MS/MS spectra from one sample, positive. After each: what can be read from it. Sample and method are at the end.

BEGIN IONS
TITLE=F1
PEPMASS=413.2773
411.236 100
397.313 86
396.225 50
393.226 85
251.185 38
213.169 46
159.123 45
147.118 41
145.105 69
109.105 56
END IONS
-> Fragments with one fitting formula: 147.118 C11H15+. Formula: undetermined. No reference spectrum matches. RT = 4.9 min

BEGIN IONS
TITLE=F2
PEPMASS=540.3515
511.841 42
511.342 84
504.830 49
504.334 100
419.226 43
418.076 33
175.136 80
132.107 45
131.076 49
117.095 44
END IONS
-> Losses from the precursor: 2 H2O to 504.334. Formula: undetermined. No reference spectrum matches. RT = 7.2 min

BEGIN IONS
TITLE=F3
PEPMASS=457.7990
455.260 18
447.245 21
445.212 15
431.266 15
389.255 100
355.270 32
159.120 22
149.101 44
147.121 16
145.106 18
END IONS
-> Formula: undetermined. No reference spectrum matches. RT = 5.1 min

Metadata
Sample origin: Mus musculus
Mass spectrometer: impact
Preparation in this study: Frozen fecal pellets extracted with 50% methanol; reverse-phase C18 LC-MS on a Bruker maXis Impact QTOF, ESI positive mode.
Sample metadata: latitude and longitude as deposited: 32.84 N, 117.26 W; health: healthy; method: LC-MS C18 positive ESI, maXis Impact; infection phase: post; material: feces; time: day 35 post-infection; treatment: uninfected control; extract: 50% methanol
